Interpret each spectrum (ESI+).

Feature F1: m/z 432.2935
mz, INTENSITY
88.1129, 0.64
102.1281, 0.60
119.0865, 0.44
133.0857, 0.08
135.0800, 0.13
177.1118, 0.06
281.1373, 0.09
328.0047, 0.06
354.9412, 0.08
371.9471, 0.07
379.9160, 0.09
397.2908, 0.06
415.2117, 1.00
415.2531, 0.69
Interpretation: By mass alone: 119.0865 C9H11+, 102.1281 C6H16N+, 88.1129 C5H14N+. tR 916 s.

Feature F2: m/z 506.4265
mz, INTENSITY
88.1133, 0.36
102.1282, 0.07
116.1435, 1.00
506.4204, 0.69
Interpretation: By mass alone: 116.1435 C7H18N+, 102.1282 C6H16N+. tR 977 s.

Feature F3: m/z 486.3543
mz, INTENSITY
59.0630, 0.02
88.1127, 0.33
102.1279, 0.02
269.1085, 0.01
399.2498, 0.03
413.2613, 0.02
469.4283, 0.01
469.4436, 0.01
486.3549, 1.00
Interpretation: By mass alone: 102.1279 C6H16N+, 88.1127 C5H14N+. Formula candidates: C25H48N3O6+ (55% of fragment height). tR 979 s.

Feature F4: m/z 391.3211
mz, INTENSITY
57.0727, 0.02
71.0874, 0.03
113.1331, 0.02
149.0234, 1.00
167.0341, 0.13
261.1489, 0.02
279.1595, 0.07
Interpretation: C25H43O3+; most likely C25H42O3 as [M+H]+. No structure assigned. tR 999 s.

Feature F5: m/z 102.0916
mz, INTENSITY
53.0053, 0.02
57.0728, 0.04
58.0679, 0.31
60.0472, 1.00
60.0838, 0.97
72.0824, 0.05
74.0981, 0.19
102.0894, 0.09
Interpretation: Best ion formula, uncertain: C5H12NO+. Much of the strong signal is not assigned to this ion. tR 1003 s.

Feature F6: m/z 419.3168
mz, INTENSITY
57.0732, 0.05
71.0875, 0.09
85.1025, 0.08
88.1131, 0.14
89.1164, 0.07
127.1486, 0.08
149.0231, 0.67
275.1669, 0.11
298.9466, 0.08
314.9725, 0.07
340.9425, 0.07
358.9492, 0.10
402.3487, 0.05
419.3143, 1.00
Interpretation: Likely Diisononyl phthalate, CC(C)CCCCCCOC(=O)c1ccccc1C(=O)OCCCCCCC(C)C or a close isomer (C26H42O4, [M+H]+). A better scan would help confirm this. tR 1022 s.
Chance of each structure for C26H42O4 [M+H]+: Diisononyl phthalate, CC(C)CCCCCCOC(=O)c1ccccc1C(=O)OCCCCCCC(C)C 70% | Bis(3,5,5-trimethylhexyl) phthalate, CC(CCOC(=O)c1ccccc1C(=O)OCCC(C)CC(C)(C)C)CC(C)(C)C 7% | none of these 23%

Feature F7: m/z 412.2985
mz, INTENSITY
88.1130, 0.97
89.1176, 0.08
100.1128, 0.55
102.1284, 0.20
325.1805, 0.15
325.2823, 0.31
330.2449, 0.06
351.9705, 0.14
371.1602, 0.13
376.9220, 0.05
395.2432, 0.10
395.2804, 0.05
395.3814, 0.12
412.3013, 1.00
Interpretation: By mass alone: 102.1284 C6H16N+, 100.1128 C6H14N+, 88.1130 C5H14N+. Formula candidates: C22H42N3O2S+ (54% of fragment height). tR 1028 s.

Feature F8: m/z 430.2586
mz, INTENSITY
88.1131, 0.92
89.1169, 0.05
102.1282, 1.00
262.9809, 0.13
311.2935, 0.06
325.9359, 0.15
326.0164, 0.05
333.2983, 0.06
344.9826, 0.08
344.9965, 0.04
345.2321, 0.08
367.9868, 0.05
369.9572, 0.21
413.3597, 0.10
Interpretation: By mass alone: 102.1282 C6H16N+, 88.1131 C5H14N+. Formula candidates: C25H36NO5+ (40% of fragment height). tR 1057 s.

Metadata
Organism or sample type: Rattus norvegicus
Sex: Male
Treatment: untrained control
Time: 126 week of age
Strain: low capacity runner (LCR)
Material: plasma
Method: RP LC-QTOF
Study: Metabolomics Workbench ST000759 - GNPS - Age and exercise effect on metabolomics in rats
